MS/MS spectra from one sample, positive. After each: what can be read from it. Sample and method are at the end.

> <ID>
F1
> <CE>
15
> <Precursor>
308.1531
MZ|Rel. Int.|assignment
93.070|17.1|C7H9+
107.086|6.3|C8H11+
122.027|41.9|C3H8NO2S+
125.042|10.5|C7H9S+
133.102|8.6|C10H13+
151.112|21.7|C10H15O+
169.123|97.0|C10H17O2+
200.983|6.0|
214.060|6.8|
218.994|6.3|
224.001|19.9|
244.013|11.7|
244.155|9.6|C12H22NO4+
250.999|36.2|
254.121|24.2|C13H20NO2S+
255.105|37.7|C13H19O3S+
269.010|24.2|
272.132|100.0|C13H22NO3S+
286.035|22.3|
290.142|90.8|C13H24NO4S+
296.058|7.7|
308.152|35.9|C13H26NO5S+ precursor
Interpretation: Ion formula probably C13H26NO5S+.

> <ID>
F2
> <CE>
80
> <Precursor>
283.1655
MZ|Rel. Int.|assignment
55.935|9.3|
56.965|15.8|
58.065|48.4|C3H8N+
72.045|11.4|C3H6NO+
79.054|33.2|C6H7+
81.070|24.5|C6H9+
84.081|13.8|C5H10N+
90.948|23.9|
91.054|9.9|C7H7+
93.058|10.0|C6H7N+•
94.065|9.6|C6H8N+
95.013|83.1|C5H3O2+
95.049|26.3|C6H7O+
100.076|100.0|C5H10NO+
106.065|28.6|C7H8N+
107.069|15.4|
108.045|12.3|C6H6NO+
108.959|9.2|
134.097|30.7|C9H12N+
135.100|23.6|
140.964|11.8|
158.974|11.5|
Interpretation: Ion formula C14H23N2O4+; adduct and structure open. This scan alone may not settle the call.

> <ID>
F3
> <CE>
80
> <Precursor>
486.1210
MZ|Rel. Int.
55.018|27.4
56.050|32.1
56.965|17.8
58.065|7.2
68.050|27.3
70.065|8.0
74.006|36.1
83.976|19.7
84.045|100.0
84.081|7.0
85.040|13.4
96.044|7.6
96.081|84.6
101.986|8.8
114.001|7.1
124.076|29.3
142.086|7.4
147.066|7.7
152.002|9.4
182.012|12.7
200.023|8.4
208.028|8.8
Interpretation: By mass alone: 147.066 C7H7N4+, 142.086 C7H12NO2+, 124.076 C7H10NO+, 96.081 C6H10N+, 96.044 C5H6NO+, 85.040 C3H5N2O+, 84.081 C5H10N+, 84.045 C4H6NO+, 70.065 C4H8N+, 68.050 C4H6N+, 58.065 C3H8N+, 56.050 C3H6N+, 55.018 C3H3O+.

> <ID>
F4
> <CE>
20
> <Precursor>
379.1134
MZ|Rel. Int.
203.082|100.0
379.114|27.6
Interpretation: Mass differences fit C6H8O6 to 203.082. Formula candidates: C17H19N2O8+, score 0.25.

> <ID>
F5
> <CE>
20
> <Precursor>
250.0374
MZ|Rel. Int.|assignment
162.022|12.5|C5H8NO3S+
176.963|7.1|
186.022|13.0|C7H8NO3S+
204.033|15.8|C7H10NO4S+
214.017|32.2|C8H8NO4S+
222.043|100.0|C7H12NO5S+
224.003|8.3|
226.001|4.0|
226.998|27.5|
250.038|16.9|C8H12NO6S+ precursor
Interpretation: Ion formula probably C8H12NO6S+.

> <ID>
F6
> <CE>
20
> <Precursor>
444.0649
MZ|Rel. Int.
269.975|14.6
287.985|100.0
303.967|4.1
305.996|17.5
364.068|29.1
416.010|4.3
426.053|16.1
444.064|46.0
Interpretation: Mass differences fit H2O to 426.053. Formula candidates: C20H20ClNNaO5S+, score 0.27.

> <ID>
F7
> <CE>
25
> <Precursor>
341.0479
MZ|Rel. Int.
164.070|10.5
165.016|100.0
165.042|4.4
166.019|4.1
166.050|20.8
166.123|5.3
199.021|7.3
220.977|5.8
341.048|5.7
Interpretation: Mass differences fit C6H8O6 to 165.016. By mass alone: 166.050 C8H8NO3+.

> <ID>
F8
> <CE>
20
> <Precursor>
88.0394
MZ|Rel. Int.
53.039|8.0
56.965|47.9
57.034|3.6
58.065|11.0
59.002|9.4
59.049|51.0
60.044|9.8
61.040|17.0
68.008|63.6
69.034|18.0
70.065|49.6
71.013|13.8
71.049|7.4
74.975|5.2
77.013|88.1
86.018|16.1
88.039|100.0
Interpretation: Likely formula C3H5NO2 ([M+H]+, ion C3H6NO2+).

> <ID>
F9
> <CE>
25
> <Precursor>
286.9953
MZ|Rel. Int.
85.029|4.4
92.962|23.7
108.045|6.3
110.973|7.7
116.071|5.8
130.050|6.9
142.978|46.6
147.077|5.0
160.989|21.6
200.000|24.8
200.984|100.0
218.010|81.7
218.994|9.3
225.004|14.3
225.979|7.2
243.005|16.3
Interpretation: Mass differences fit CO2 to 243.005. By mass alone: 108.045 C6H6NO+.

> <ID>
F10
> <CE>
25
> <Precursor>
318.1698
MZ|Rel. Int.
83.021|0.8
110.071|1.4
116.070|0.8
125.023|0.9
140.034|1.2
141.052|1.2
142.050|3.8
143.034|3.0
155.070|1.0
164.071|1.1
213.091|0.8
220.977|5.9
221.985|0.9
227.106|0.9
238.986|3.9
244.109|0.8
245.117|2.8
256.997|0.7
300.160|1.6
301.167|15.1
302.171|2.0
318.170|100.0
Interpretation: Mass differences fit H2O to 300.160. By mass alone: 142.050 C6H8NO3+, 140.034 C6H6NO3+, 110.071 C5H8N3+.

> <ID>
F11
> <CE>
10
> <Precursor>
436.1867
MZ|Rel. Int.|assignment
191.049|0.7|
246.145|2.9|C10H20N3O4+
288.065|0.8|C10H14N3O5S+
300.156|0.6|C13H22N3O5+
303.957|0.6|
305.092|2.6|C10H17N4O5S+
357.053|4.1|
375.064|1.4|
377.030|2.8|
418.176|1.3|C16H28N5O6S+
419.160|3.6|C16H27N4O7S+
436.186|100.0|C16H30N5O7S+ precursor
Interpretation: Likely formula C16H29N5O7S ([M+H]+, ion C16H30N5O7S+). This scan alone may not settle the call.

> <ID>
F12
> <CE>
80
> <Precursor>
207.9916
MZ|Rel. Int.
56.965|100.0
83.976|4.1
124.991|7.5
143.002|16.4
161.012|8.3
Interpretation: Reads as calcium adduct ion (CaC7H6NO4+).

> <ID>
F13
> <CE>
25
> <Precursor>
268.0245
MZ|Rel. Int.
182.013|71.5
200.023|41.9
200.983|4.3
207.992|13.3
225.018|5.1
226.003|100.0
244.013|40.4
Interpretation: Likely metal adduct ion.

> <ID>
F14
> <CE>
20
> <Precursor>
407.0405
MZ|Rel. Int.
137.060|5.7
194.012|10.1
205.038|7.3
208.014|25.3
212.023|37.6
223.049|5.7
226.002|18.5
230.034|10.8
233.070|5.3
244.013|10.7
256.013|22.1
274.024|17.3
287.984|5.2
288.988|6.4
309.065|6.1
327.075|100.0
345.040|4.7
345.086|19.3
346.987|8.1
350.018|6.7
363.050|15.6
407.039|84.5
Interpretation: Mass differences fit CO2 to 363.050. By mass alone: 137.060 C8H9O2+.

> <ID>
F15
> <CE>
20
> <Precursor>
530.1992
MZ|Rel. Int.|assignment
178.225|2.2|
189.087|8.4|C7H13N2O4+
254.161|1.7|C11H20N5O2+
275.991|14.1|
276.995|10.5|
277.987|1.7|
287.044|2.0|
300.038|1.5|
313.961|1.3|
318.050|2.3|
361.051|5.1|
396.142|30.7|
406.142|1.6|
410.157|13.5|
450.131|3.9|
451.104|5.1|
484.196|1.3|
512.190|3.4|C23H26N7O7+
513.173|1.8|C23H25N6O8+
530.200|100.0|C23H28N7O8+ precursor
Interpretation: Tentatively Cc1cc2nc3c(=O)[nH]c(=O)nc-3n(CC(O)C(O)C(O)CO)c2cc1Cc1nc(CC(N)C(=O)O)c[nH]1 (C23H27N7O8, [M+H]+). This scan alone may not settle the call.
Possible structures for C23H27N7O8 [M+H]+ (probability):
  Cc1cc2nc3c(=O)[nH]c(=O)nc-3n(CC(O)C(O)C(O)CO)c2cc1Cc1nc(CC(N)C(=O)O)c[nH]1, p=55%
  something else, p=45%

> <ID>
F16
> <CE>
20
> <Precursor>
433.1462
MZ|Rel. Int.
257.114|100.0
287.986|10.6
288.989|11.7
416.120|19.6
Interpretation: Mass differences fit NH3 to 416.120, C6H8O6 to 257.114. Formula candidates: C17H25N2O11+, score 0.74. If C17H25N2O11+: main product ions: 416.120 C17H22NO11+, 257.114 C11H17N2O5+.

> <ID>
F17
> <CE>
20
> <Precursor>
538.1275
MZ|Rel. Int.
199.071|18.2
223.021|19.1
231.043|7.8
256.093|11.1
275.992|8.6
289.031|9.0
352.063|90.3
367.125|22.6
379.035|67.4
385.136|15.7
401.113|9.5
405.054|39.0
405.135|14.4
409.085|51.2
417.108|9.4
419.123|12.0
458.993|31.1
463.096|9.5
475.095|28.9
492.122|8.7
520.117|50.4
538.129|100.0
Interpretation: Mass differences fit H2O to 520.117, C2H5NO2 to 463.096, C5H7NO3 to 409.085.

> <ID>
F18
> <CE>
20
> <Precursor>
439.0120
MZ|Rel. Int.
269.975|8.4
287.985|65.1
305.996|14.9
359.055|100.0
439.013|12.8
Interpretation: Mass differences fit SO3 to 359.055. Formula candidates: C13H15N2O11S2+, score 0.09.

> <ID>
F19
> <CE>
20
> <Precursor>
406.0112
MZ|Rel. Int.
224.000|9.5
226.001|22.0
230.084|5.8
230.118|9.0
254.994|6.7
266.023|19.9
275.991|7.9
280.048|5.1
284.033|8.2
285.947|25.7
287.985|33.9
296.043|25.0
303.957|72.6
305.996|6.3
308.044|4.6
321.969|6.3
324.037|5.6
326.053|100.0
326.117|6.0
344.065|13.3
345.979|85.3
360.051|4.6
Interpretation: Reads as iron adduct ion (FeC9H20NO11S+).

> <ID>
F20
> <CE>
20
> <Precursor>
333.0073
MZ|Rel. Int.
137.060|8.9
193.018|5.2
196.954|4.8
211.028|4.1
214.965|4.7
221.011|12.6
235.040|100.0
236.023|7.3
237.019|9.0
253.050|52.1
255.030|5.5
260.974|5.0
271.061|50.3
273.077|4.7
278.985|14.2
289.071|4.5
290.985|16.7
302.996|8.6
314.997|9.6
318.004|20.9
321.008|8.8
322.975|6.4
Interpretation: Mass differences fit SO3 to 253.050.

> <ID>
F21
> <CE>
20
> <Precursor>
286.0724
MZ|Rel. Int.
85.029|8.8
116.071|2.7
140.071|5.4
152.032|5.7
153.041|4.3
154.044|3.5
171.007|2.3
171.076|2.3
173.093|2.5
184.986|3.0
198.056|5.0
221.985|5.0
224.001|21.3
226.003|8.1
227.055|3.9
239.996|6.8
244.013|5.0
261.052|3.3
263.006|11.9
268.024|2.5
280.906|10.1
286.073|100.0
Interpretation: By mass alone: 116.071 C5H10NO2+, 85.029 C4H5O2+.

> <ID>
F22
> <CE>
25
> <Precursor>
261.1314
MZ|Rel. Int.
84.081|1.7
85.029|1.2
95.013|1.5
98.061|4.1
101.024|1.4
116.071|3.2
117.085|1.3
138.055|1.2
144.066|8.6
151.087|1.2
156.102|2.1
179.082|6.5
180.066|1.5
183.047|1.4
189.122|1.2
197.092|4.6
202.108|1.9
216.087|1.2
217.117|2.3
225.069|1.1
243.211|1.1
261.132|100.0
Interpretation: By mass alone: 156.102 C8H14NO2+, 151.087 C8H11N2O+, 138.055 C7H8NO2+, 116.071 C5H10NO2+, 98.061 C5H8NO+, 84.081 C5H10N+.

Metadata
Source given for the study: Homo sapiens
Data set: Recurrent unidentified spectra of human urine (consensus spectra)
